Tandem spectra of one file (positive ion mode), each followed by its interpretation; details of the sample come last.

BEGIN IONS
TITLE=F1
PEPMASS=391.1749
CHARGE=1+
185.0960 413 C13H13O+
213.0908 448 C14H13O2+
217.0719 579 C9H13O6+
217.0855 968 C13H13O3+
227.1063 583 C15H15O2+
229.1224 390 C15H17O2+
231.1019 394 C14H15O3+
241.1220 611 C16H17O2+
245.1174 537 C15H17O3+
255.1016 708 C16H15O3+
255.1384 564 C17H19O2+
259.1329 442 C16H19O3+
269.1168 564
273.1117 678 C16H17O4+
283.0965 484
283.1331 407 C18H19O3+
287.1279 952 C17H19O4+
297.1126 473 C18H17O4+ (C3H10O3 lost)
297.1480 544
301.1069 665 C17H17O5+ (C4H10O2 lost)
301.1430 558
315.1231 887 C18H19O5+ (C3H8O2 lost)
315.1586 770
329.1384 552 C19H21O5+ (C2H6O2 lost)
329.1740 626
333.1326 999
333.1676 614
343.1179 597 C19H19O6+ (C2H8O lost)
343.1538 790 C20H23O5+ (CH4O2 lost)
347.1482 880
347.1850 452 C20H27O5+ (CO2 lost)
357.1696 541
361.1267 850
361.1633 623
375.1432 946
375.1800 976
END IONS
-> Ion formula C21H27O7+; adduct and structure open. Eluted at 6.7 min.

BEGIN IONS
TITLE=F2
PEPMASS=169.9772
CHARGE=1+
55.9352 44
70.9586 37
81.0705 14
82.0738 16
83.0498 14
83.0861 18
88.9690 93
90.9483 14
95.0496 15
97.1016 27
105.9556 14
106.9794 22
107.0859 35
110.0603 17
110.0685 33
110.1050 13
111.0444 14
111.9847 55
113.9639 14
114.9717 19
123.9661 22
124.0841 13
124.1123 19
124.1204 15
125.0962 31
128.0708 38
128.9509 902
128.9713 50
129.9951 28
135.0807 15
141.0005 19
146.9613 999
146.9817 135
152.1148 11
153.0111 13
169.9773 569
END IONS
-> Likely inorganic or metal-containing ion. Eluted at 6.7 min.

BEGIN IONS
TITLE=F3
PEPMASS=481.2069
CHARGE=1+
109.0652 103 C7H9O+
153.0548 95 C8H9O3+
215.0156 999
241.1221 113 C16H17O2+
257.1173 100 C16H17O3+
281.1169 85
297.1487 87 C19H21O3+
301.1071 109 C17H17O5+
311.1283 91
325.1438 162
329.1379 89
339.1237 98
343.1181 89
343.1542 119 C20H23O5+
353.1388 119 C21H21O5+
357.1699 92 C21H25O5+
367.1540 85 C22H23O5+
371.1128 98
371.1490 130 C21H23O6+
375.1438 97 C20H23O7+
385.1290 93 C21H21O7+ (C3H12O3 lost)
385.1643 212 C22H25O6+ (C2H8O4 lost)
389.1236 147
399.1427 106
403.1392 124 C21H23O8+ (C3H10O2 lost)
403.1754 138 C22H27O7+ (C2H6O3 lost)
413.1598 138 C23H25O7+ (CH8O3 lost)
417.1540 118 C22H25O8+ (C2H8O2 lost)
421.1476 93
421.1846 94
431.1328 107
431.1700 150 C23H27O8+ (CH6O2 lost)
449.1437 117
449.1809 146 C23H29O9+ (CH4O lost)
463.1964 232 C24H31O9+ (H2O lost)
481.2055 374 C24H33O10+ precursor
END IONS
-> C24H33O10+; most likely C24H32O10 as [M+H]+. No structure assigned. Eluted at 7.0 min.

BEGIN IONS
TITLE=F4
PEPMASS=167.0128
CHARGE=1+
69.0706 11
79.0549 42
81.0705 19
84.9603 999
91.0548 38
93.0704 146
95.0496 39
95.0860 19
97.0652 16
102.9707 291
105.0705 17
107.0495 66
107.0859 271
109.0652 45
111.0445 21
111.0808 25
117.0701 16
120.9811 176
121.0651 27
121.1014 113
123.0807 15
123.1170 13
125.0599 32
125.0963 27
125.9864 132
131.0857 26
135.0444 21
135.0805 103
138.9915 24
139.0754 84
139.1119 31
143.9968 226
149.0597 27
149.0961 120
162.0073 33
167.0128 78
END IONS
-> Likely calcium adduct ion: CaC5H7N2O2+. Eluted at 6.8 min.

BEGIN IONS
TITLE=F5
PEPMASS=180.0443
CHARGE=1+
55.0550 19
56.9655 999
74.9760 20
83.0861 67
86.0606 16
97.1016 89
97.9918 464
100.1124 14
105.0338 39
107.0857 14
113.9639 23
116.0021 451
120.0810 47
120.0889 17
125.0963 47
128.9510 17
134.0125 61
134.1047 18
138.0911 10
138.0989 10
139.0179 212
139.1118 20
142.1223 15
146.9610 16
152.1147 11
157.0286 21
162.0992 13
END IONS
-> Likely calcium adduct ion: CaC6H10N3O+. Eluted at 6.8 min.

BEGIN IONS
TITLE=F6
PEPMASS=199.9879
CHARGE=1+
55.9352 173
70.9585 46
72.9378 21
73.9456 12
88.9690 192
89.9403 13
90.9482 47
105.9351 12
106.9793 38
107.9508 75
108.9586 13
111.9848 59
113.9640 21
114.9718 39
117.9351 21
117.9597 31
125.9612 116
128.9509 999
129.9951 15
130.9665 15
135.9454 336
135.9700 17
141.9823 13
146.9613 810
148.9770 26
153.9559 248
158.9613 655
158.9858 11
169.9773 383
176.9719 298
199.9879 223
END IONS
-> Likely inorganic or metal-containing ion. Eluted at 7.0 min.

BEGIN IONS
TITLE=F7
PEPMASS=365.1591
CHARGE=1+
157.1012 121 C12H13+
161.0960 102 C11H13O+
173.0960 106 C12H13O+
185.0959 97 C13H13O+
199.1119 127 C14H15O+
201.0907 95 C13H13O2+
213.0911 113 C14H13O2+
217.1222 133 C14H17O2+
218.1165 233
227.1065 175 C15H15O2+
229.1221 106 C15H17O2+
231.1018 157 C14H15O3+
231.1377 118 C15H19O2+
241.1221 174 C16H17O2+
245.1173 213 C15H17O3+
255.1010 117
259.0962 116 C15H15O4+
259.1328 236 C16H19O3+
269.1173 136 C17H17O3+ (C2H8O4 lost)
273.1119 197 C16H17O4+ (C3H8O3 lost)
273.1480 138
287.1273 325
291.1215 113
301.1437 156 C18H21O4+ (CH2O2 + H2O lost)
305.1017 109 C16H17O6+ (C3H8O lost)
305.1370 237
315.1227 185 C18H19O5+ (CH6O2 lost)
319.1535 222
329.1382 123 C19H21O5+ (2 H2O lost)
329.1743 103
333.0959 101
333.1321 311
333.1667 96
347.1483 344
347.1842 172
365.1581 999 C19H25O7+ precursor
END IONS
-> C19H25O7+; most likely C19H24O7 as [M+H]+. No structure assigned. Eluted at 6.8 min.

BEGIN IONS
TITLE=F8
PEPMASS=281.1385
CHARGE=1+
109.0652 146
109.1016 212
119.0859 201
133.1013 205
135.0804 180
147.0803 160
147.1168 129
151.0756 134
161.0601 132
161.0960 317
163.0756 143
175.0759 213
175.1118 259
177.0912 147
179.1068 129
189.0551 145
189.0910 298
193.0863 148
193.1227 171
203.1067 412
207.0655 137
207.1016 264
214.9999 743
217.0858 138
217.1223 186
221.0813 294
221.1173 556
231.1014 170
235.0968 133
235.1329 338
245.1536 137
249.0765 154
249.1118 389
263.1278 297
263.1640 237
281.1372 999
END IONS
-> Losses from the precursor: H2O to 263.1278, CH4O to 249.1118, CH2O2 to 235.1329, C2H4O2 to 221.1173. Low-mass fragments fit 161.0960 C11H13O+, 147.1168 C11H15+, 147.0803 C10H11O+, 135.0804 C9H11O+, 133.1013 C10H13+, 119.0859 C9H11+, 109.1016 C8H13+, 109.0652 C7H9O+. Eluted at 6.7 min.

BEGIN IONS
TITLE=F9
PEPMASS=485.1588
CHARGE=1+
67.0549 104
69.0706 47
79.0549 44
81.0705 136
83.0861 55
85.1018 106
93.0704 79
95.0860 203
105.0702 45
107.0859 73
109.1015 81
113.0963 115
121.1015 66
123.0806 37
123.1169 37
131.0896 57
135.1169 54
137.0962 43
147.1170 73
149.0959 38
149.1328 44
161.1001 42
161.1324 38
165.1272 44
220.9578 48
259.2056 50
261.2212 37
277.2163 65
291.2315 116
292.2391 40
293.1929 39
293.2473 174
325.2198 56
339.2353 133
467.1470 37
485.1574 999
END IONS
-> Low-mass fragments fit 165.1272 C11H17O+, 161.1324 C12H17+, 149.1328 C11H17+, 149.0959 C10H13O+, 147.1170 C11H15+, 137.0962 C9H13O+, 135.1169 C10H15+, 123.1169 C9H15+, 123.0806 C8H11O+, 121.1015 C9H13+, 113.0963 C7H13O+, 109.1015 C8H13+, 107.0859 C8H11+, 105.0702 C8H9+, 95.0860 C7H11+, 93.0704 C7H9+, 85.1018 C6H13+, 83.0861 C6H11+, 81.0705 C6H9+, 79.0549 C6H7+. Eluted at 7.1 min.

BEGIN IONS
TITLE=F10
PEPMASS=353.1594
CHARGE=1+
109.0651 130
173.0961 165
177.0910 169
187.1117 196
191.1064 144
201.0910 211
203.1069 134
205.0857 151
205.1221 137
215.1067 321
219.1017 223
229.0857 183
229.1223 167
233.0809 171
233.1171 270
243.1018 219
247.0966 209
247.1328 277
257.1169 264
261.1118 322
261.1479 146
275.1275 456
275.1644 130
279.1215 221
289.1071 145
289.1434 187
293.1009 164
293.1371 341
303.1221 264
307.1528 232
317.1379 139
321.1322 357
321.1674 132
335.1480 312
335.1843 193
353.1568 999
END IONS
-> Losses from the precursor: 2 H2O to 317.1379, CH2O2 + H2O to 289.1434, C6H10O5 to 191.1064, C6H12O6 to 173.0961. Low-mass fragments fit 173.0961 C12H13O+, 109.0651 C7H9O+. Eluted at 6.9 min.

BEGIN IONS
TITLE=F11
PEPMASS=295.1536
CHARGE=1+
107.0858 103 C8H11+
119.0858 143 C9H11+
121.1015 134 C9H13+
133.1013 119 C10H13+
147.0804 123 C10H11O+
147.1168 126 C11H15+
151.0753 126 C9H11O2+
157.1013 114 C12H13+
161.0598 102 C10H9O2+
161.0960 167 C11H13O+
161.1324 105 C12H17+
175.0754 244 C11H11O2+
175.1117 183 C12H15O+
179.0699 139 C10H11O3+
189.0911 222 C12H13O2+
189.1274 201 C13H17O+
191.1066 152 C12H15O2+
203.0705 176
203.1066 234 C13H15O2+ (C3H8O3 lost)
207.1016 173 C12H15O3+ (C4H8O2 lost)
217.0861 253 C13H13O3+ (C3H10O2 lost)
217.1225 337 C14H17O2+ (C2H6O3 lost)
221.0809 145 C12H13O4+ (C4H10O lost)
221.1176 168 C13H17O3+ (C3H6O2 lost)
231.1379 264 C15H19O2+ (CH2O2 + H2O lost)
235.0966 344 C13H15O4+ (C3H8O lost)
235.1330 356 C14H19O3+ (C2H4O2 lost)
245.1177 165 C15H17O3+ (CH6O2 lost)
249.1129 164 C14H17O4+ (C2H6O lost)
249.1485 249 C15H21O3+ (CH2O2 lost)
259.1329 201 C16H19O3+ (2 H2O lost)
263.0910 224
263.1270 365
277.1072 168
277.1432 430 C16H21O4+ (H2O lost)
295.1537 999 C16H23O5+ precursor
END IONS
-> C16H23O5+; most likely C16H22O5 as [M+H]+. No structure assigned. Eluted at 6.7 min.

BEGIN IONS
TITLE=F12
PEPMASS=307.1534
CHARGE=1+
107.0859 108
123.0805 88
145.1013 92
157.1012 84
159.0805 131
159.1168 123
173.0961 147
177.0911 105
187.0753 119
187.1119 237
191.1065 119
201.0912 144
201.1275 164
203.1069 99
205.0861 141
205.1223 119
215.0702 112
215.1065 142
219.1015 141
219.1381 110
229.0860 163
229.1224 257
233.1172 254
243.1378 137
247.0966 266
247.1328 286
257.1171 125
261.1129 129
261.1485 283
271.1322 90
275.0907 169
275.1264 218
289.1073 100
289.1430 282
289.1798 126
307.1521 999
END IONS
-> Losses from the precursor: H2O to 289.1430, CH2O2 to 261.1485, C2H4O2 to 247.1328, CH2O2 + H2O to 243.1378. Low-mass fragments fit 173.0961 C12H13O+, 159.1168 C12H15+, 159.0805 C11H11O+, 157.1012 C12H13+, 145.1013 C11H13+, 123.0805 C8H11O+, 107.0859 C8H11+. Eluted at 6.8 min.

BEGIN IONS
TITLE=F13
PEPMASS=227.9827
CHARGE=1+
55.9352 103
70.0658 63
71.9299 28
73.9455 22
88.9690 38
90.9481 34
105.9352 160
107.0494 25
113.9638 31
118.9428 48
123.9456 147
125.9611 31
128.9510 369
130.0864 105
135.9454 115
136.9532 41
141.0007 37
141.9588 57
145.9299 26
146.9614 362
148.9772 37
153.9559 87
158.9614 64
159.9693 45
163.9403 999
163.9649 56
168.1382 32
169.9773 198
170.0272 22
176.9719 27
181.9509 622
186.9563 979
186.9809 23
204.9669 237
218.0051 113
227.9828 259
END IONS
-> Likely inorganic or metal-containing ion. Eluted at 7.1 min.

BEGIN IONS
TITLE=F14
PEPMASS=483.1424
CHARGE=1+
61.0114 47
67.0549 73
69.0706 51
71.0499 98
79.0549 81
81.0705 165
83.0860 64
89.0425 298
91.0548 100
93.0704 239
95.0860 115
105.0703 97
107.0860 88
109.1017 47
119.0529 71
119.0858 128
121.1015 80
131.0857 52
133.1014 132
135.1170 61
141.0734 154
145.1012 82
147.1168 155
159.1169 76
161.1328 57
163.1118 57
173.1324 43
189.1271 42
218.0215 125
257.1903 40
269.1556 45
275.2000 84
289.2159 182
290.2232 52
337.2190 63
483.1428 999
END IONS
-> Low-mass fragments fit 173.1324 C13H17+, 163.1118 C11H15O+, 161.1328 C12H17+, 159.1169 C12H15+, 147.1168 C11H15+, 145.1012 C11H13+, 135.1170 C10H15+, 133.1014 C10H13+, 131.0857 C10H11+, 121.1015 C9H13+, 119.0858 C9H11+, 109.1017 C8H13+, 107.0860 C8H11+, 105.0703 C8H9+, 95.0860 C7H11+, 93.0704 C7H9+, 91.0548 C7H7+, 83.0860 C6H11+, 81.0705 C6H9+, 79.0549 C6H7+. Eluted at 6.9 min.

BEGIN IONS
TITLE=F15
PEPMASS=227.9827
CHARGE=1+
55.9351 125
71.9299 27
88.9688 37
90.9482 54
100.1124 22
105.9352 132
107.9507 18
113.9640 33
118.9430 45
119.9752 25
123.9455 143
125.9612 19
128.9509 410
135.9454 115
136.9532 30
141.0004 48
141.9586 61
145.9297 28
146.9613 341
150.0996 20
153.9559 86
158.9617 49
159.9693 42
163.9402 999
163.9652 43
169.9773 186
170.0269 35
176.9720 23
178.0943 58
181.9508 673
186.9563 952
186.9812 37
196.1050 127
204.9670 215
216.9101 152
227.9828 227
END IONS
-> Likely inorganic or metal-containing ion. Eluted at 6.6 min.

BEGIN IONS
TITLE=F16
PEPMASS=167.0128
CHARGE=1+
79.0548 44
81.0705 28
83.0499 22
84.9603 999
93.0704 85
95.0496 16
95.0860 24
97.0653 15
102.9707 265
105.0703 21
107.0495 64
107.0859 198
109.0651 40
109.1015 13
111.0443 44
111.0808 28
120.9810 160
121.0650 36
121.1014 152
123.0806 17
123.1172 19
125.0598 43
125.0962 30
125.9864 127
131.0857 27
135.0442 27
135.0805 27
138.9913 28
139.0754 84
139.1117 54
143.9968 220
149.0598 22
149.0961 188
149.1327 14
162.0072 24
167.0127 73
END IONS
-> Likely calcium adduct ion: CaC5H7N2O2+. Eluted at 6.7 min.

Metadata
Study organism: Synechococcus and Environmental
Mass spectrometer: Q-Exactive HF
Preparation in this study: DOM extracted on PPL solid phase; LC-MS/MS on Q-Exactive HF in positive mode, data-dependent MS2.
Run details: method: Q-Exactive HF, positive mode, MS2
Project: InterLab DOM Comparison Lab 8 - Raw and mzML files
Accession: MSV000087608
